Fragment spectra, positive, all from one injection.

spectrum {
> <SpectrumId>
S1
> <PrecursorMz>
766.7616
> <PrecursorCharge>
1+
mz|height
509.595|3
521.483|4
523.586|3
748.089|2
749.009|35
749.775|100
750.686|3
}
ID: Best ion formula, uncertain: C49H100NO4+. This scan alone may not settle the call. Some main peaks are unassigned, so the spectrum may be mixed. Observed at 1734 s.

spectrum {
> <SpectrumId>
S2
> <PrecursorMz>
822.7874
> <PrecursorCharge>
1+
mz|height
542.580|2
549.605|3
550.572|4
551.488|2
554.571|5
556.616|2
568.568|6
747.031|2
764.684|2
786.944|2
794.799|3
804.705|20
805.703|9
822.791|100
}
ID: Best ion formula, uncertain: C52H104NO5+. This scan alone may not settle the call. Observed at 1737 s.

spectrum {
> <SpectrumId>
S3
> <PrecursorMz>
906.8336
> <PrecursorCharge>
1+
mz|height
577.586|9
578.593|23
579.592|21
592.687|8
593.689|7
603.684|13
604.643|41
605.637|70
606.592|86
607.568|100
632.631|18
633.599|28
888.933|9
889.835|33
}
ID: Best ion formula, uncertain: C57H110NO6+. What was isolated is the M+2 isotope of that ion. Observed at 1737 s.

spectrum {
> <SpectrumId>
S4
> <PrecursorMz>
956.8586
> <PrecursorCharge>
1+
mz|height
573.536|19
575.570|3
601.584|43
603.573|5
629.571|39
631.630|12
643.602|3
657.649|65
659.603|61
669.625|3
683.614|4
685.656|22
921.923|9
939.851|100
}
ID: The ion is C61H114NO6+. Observed at 1738 s.

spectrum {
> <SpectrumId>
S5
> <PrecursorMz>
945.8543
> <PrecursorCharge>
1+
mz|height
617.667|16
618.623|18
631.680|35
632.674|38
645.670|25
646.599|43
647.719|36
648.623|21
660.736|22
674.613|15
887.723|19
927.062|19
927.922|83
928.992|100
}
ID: Best ion formula, uncertain: C59H113N2O6+. This ion alone may not settle the call. Observed at 1739 s.

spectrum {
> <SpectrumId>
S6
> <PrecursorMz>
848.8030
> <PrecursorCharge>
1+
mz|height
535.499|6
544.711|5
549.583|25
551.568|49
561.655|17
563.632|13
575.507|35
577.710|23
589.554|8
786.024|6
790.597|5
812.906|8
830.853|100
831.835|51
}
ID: Best ion formula, uncertain: C54H106NO5+. This scan alone may not settle the call. Observed at 1743 s.

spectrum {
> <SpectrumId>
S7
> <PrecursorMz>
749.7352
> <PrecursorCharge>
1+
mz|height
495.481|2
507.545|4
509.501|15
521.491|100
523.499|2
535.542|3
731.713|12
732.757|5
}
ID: Best ion formula, uncertain: C49H97O4+. This scan alone may not settle the call. Estimated probability 0.75. Observed at 1745 s.
Peak formulas, by exact mass: 521.491 = C34H65O3+

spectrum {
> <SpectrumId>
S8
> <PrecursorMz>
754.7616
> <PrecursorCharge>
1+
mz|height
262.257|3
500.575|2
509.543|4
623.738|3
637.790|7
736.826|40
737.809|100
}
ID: Best ion formula, uncertain: C48H100NO4+. This scan alone may not settle the call. Observed at 1749 s.

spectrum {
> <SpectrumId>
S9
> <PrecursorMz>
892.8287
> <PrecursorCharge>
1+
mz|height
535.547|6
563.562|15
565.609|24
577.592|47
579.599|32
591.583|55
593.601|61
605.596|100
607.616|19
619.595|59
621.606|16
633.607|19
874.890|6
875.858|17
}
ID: Best ion formula, uncertain: C56H110NO6+. Observed at 1749 s.

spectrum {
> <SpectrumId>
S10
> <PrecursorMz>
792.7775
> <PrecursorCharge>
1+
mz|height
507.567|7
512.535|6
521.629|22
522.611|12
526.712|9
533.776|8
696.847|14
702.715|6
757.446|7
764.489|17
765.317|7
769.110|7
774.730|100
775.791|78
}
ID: Best ion formula, uncertain: C51H102NO4+. This scan alone may not settle the call. Observed at 1750 s.

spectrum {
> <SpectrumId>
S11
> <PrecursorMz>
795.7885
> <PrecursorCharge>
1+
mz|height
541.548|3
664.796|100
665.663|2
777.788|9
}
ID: Best ion formula, uncertain: C50H103N2O4+. This ion alone may not settle the call. Some main peaks are unassigned, so the spectrum may be mixed. Observed at 1753 s.

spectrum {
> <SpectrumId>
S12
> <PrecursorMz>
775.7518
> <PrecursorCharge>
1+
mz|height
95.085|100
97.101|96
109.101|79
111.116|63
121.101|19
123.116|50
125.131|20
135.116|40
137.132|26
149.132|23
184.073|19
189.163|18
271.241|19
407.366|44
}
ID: Best ion formula, uncertain: C51H99O4+. This ion alone may not settle the call. Estimated probability 0.58. Observed at 1753 s.
Peak formulas, by exact mass: 407.366 = C30H47+ | 271.241 = C20H31+ | 189.163 = C14H21+ | 149.132 = C11H17+ | 137.132 = C10H17+ | 135.116 = C10H15+ | 125.131 = C9H17+ | 123.116 = C9H15+ | 121.101 = C9H13+ | 111.116 = C8H15+ | 109.101 = C8H13+ | 97.101 = C7H13+ | 95.085 = C7H11+

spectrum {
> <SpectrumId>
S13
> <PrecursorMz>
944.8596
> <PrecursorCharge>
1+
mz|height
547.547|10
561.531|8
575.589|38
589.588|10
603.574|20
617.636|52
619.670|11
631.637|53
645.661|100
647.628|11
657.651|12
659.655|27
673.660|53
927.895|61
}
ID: Best ion formula, uncertain: C60H114NO6+. Observed at 1753 s.

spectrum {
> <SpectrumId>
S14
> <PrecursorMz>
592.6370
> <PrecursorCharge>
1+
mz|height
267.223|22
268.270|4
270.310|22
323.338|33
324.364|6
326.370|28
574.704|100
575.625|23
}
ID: Best ion formula, uncertain: C40H82NO+. This scan alone may not settle the call. Observed at 1757 s.

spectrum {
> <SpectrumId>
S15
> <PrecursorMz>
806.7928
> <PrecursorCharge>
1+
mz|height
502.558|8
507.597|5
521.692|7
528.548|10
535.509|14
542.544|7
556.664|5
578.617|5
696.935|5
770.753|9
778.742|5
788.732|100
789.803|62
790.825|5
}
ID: Best ion formula, uncertain: C52H104NO4+. This scan alone may not settle the call. Observed at 1759 s.

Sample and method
Source given for the study: soil microbial community
Mass spectrometer: LTQ Orbitrap Velos Pro
Study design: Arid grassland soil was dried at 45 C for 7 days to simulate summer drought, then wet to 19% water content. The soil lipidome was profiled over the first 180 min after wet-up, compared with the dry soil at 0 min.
This injection: time: 90 min after wet-up; treatment: rewetting with water to 19% gravimetric water; method: LC-MS/MS positive mode, reversed-phase lipidomics; material: arid grassland soil
Title: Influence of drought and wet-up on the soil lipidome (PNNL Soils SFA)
